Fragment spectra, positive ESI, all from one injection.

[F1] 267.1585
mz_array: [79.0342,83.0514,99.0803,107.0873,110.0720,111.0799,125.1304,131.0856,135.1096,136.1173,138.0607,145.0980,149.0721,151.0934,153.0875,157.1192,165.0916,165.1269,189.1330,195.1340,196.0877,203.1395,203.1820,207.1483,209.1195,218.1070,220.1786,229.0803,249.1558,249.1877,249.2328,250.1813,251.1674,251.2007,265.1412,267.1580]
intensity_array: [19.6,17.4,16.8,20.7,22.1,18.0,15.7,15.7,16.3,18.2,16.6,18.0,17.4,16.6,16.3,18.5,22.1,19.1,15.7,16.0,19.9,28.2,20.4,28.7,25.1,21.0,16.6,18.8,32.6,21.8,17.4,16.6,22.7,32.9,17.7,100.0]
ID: Tentative composition C15H23O4+. A better scan would help confirm this. Much of the strong signal is not assigned to this ion. Eluted at 270 s.

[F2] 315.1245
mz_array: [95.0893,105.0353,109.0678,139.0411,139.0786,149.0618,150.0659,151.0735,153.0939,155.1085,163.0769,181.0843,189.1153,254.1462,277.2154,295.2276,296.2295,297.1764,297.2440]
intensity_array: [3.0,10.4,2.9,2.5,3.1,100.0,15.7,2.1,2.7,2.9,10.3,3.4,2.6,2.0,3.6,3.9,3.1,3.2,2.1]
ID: Tentative composition C18H19O5+. A better scan would help confirm this. Much of the strong signal is not assigned to this ion. Eluted at 270 s.

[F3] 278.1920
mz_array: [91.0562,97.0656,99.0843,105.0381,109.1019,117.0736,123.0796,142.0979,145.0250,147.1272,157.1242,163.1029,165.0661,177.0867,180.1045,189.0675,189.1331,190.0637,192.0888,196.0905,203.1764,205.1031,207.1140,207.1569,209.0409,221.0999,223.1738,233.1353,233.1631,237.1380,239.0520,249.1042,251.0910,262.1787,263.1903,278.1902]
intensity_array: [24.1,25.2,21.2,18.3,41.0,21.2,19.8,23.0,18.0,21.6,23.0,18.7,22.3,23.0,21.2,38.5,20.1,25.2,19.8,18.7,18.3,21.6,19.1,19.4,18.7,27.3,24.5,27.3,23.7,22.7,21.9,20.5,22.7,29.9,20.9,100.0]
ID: Tentative composition C20H24N+. A better scan would help confirm this. Much of the strong signal is not assigned to this ion. Eluted at 271 s.

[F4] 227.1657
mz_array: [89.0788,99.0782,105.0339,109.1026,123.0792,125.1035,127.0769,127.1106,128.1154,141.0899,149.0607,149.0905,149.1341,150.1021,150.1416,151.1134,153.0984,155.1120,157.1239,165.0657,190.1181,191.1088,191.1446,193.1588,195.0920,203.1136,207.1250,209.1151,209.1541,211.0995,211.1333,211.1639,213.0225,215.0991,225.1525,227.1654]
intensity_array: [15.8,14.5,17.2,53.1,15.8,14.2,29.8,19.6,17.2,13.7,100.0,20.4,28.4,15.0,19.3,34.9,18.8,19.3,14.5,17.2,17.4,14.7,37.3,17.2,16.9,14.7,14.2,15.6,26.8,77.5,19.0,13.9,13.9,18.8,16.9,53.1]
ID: Losses from the precursor: H2O to 209.1541, 2 H2O to 191.1446. Eluted at 294 s.

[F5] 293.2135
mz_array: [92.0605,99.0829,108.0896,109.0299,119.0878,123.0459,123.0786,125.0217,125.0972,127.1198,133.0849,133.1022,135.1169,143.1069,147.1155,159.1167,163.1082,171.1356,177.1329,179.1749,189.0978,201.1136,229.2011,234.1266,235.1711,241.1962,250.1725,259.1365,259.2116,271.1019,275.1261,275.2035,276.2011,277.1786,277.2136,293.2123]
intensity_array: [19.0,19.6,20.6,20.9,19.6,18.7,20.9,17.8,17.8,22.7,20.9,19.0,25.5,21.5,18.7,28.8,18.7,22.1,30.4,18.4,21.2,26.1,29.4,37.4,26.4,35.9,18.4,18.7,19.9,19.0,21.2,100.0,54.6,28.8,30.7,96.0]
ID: Unknown. Eluted at 298 s.

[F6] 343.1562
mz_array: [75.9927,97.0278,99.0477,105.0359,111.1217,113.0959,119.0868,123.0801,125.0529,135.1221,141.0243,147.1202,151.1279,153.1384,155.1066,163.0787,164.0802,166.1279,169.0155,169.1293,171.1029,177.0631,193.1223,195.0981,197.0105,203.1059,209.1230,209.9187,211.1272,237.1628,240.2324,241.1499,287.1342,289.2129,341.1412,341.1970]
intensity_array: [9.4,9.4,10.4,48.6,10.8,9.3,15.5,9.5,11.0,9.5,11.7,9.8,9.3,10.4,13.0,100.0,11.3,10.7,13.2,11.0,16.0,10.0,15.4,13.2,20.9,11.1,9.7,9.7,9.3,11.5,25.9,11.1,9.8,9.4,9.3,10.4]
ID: The ion is C20H23O5+. A better scan would help confirm this. Much of the strong signal is not assigned to this ion. Eluted at 298 s.

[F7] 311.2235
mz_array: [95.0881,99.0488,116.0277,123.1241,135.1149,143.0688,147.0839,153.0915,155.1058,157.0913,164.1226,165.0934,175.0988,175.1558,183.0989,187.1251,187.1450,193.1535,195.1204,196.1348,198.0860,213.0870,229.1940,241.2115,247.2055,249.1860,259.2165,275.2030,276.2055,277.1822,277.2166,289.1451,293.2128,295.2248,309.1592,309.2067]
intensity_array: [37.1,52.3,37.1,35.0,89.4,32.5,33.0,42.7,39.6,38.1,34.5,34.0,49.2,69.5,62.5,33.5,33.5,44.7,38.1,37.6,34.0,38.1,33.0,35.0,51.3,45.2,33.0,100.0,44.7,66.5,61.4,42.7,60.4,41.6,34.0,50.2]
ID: Tentative composition C18H31O4+. A better scan would help confirm this. Much of the strong signal is not assigned to this ion. Eluted at 299 s.

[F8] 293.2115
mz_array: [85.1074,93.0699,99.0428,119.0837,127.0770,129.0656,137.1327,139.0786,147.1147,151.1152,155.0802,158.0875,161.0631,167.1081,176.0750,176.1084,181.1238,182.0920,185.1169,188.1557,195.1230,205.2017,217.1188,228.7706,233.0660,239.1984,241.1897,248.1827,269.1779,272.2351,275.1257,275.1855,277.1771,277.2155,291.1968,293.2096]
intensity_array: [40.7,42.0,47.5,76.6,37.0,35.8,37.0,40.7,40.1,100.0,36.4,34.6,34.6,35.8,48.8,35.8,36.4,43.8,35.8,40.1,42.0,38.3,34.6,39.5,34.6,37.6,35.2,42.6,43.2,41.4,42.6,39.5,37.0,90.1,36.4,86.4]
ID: Tentative composition C18H29O3+. Much of the strong signal is not assigned to this ion. Eluted at 301 s.

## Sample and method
Source: Homo sapiens
MS platform: maXis
Preparation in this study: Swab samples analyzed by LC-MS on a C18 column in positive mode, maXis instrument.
Method: C18 column, positive mode, maXis
Material: skin swab, navel
Study: Surferbiome London
Repository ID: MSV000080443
